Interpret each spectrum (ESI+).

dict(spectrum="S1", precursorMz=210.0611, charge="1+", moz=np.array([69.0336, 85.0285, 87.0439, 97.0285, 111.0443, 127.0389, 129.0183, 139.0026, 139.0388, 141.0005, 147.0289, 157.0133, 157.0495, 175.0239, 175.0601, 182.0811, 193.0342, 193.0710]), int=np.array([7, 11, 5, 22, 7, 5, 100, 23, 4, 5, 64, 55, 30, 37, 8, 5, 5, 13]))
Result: Likely Citric acid, O=C(O)CC(O)(CC(=O)O)C(=O)O (C6H8O7, [M+NH4]+). Class: Carboxylic acids and derivatives. Eluted at 7.7 min. CE 30.
Chance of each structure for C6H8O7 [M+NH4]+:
Citric acid, O=C(O)CC(O)(CC(=O)O)C(=O)O, p=0.89
not listed, p=0.11
Peaks:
m/z 193.0342 C6H9O7+ (NH3 lost)
m/z 175.0239 C6H7O6+ (H2O + NH3 lost)
m/z 157.0133 C6H5O5+ (2 H2O + NH3 lost)
m/z 147.0289 C5H7O5+ (CH5NO2 lost)
m/z 129.0183 C5H5O4+ (CH7NO3 lost)
m/z 97.0285 C5H5O2+
m/z 87.0439 C4H7O2+
m/z 85.0285 C4H5O2+
m/z 69.0336 C4H5O+

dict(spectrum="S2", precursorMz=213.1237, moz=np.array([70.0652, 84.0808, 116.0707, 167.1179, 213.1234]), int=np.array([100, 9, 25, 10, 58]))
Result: [M+H]+ of C10H16N2O3; probably Pro-Pro, O=C(O)C1CCCN1C(=O)C1CCCN1 or a near isomer. Eluted at 7.8 min. CE 30.
Chance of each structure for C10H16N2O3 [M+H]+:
Pro-Pro, O=C(O)C1CCCN1C(=O)C1CCCN1, p=0.73
not listed, p=0.27
Peaks:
m/z 213.1234 precursor
m/z 167.1179 C9H15N2O+ (CH2O2 lost)
m/z 116.0707 C5H10NO2+ (C5H7NO lost)
m/z 84.0808 C5H10N+
m/z 70.0652 C4H8N+

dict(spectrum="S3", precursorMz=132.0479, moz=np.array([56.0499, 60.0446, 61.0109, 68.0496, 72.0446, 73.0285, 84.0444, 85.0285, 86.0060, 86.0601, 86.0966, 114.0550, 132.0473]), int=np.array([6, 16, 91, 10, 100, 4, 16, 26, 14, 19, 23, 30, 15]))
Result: Ion C5H10NOS+, likely [M+H]+ of C5H9NOS; structure open. Eluted at 7.8 min. CE 30.
Chance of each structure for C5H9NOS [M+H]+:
N-(2-sulfanylethyl)prop-2-enamide, C=CC(=O)NCCS, p=0.13
N-(methylsulfanylmethyl)prop-2-enamide, C=CC(=O)NCSC, p=0.09
not listed, p=0.78
Peaks:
m/z 132.0473 precursor
m/z 86.0601 C4H8NO+ (CH2S lost)
m/z 86.0060 C3H4NS+ (C2H6O lost)
m/z 84.0444 C4H6NO+ (CH4S lost)
m/z 72.0446 C3H6NO+ (C2H4S lost)
m/z 68.0496 C4H6N+ (CH4OS lost)
m/z 61.0109 C2H5S+ (C3H5NO lost)
m/z 60.0446 C2H6NO+ (C3H4S lost)
m/z 56.0499 C3H6N+ (C2H4OS lost)

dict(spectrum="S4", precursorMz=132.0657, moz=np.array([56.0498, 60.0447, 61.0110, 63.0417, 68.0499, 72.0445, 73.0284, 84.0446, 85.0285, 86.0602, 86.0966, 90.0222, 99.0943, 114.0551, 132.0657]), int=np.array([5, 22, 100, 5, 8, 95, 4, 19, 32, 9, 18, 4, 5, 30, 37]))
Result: The ion is C5H10NO3+. Class: Organooxygen compounds. The spectrum may be mixed. Eluted at 7.8 min. CE 30.
Chance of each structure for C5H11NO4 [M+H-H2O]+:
3-amino-5-(hydroxymethyl)oxolane-2,4-diol, NC1C(O)OC(CO)C1O, p=0.24
3-amino-2,4,5-trihydroxypentanal, NC(C(O)C=O)C(O)CO, p=0.12
2-amino-3,4,5-trihydroxypentanal, NC(C=O)C(O)C(O)CO, p=0.05
4-amino-4-deoxy-arabinopyranose, NC1COC(O)C(O)C1O, p=0.05
5-(aminomethyl)oxolane-2,3,4-triol, NCC1OC(O)C(O)C1O, p=0.03
not listed, p=0.51
Peaks:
m/z 132.0657 precursor
m/z 114.0551 C5H8NO2+ (H2O lost)
m/z 86.0602 C4H8NO+ (CH2O2 lost)
m/z 85.0285 C4H5O2+ (CH5NO lost)
m/z 84.0446 C4H6NO+ (CH4O2 lost)
m/z 73.0284 C3H5O2+ (C2H5NO lost)
m/z 72.0445 C3H6NO+ (C2H4O2 lost)
m/z 68.0499 C4H6N+ (CH2O2 + H2O lost)
m/z 60.0447 C2H6NO+ (C3H4O2 lost)
m/z 56.0498 C3H6N+ (C2H4O3 lost)

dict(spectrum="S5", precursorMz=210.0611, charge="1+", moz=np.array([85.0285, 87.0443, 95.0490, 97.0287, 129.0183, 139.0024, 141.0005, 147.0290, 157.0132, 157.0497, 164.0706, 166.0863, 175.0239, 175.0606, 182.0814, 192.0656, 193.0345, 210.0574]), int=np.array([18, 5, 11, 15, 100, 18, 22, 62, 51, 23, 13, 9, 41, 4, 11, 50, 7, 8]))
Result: Losses from the precursor: H2O + NH3 to 175.0239. Fragments with one fitting formula: 157.0497 C7H9O4+, 147.0290 C5H7O5+. Eluted at 7.8 min. CE 30.

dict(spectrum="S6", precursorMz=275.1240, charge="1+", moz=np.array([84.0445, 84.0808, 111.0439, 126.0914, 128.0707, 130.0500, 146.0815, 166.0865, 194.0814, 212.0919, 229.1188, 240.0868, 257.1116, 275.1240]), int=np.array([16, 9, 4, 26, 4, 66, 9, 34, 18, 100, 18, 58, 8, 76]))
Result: Ion C11H19N2O6+, likely [M+H]+ of C11H18N2O6; structure open. Class: Carboxylic acids and derivatives. Eluted at 7.8 min. CE 30.
Peaks:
m/z 275.1240 precursor
m/z 240.0868 C11H14NO5+ (H2O + NH3 lost)
m/z 229.1188 C10H17N2O4+ (CH2O2 lost)
m/z 212.0919 C10H14NO4+ (CH5NO2 lost)
m/z 194.0814 C10H12NO3+ (CH7NO3 lost)
m/z 166.0865 C9H12NO2+
m/z 146.0815 C6H12NO3+
m/z 130.0500 C5H8NO3+
m/z 128.0707 C6H10NO2+
m/z 126.0914 C7H12NO+
m/z 84.0808 C5H10N+
m/z 84.0445 C4H6NO+

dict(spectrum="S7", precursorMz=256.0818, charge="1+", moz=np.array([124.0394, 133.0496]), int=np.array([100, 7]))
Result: Likely ribosylnicotinic acid, O=C([O-])c1ccc[n+](C2OC(CO)C(O)C2O)c1 (C11H14NO6, [M]+). Class: Organooxygen compounds. Eluted at 7.8 min. CE 30.
Chance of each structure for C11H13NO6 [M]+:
ribosylnicotinic acid, O=C([O-])c1ccc[n+](C2OC(CO)C(O)C2O)c1, p=0.83
not listed, p=0.17
Peaks:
m/z 133.0496 C5H9O4+
m/z 124.0394 C6H6NO2+

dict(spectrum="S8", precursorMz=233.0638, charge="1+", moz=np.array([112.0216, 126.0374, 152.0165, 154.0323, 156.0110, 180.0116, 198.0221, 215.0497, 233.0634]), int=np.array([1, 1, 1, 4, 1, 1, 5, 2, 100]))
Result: Best ion formula, uncertain: C7H14NaO7+. This ion alone may not settle the call. Eluted at 7.8 min. CE 30.

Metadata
Source: Arabidopsis thaliana
MS platform: Thermo Q Exactive HF hybrid Orbitrap
Run details: method: HILIC amide, positive mode; material: plant tissue
Dataset: Arabidopsis Nit1 knockout metabolomics
Repository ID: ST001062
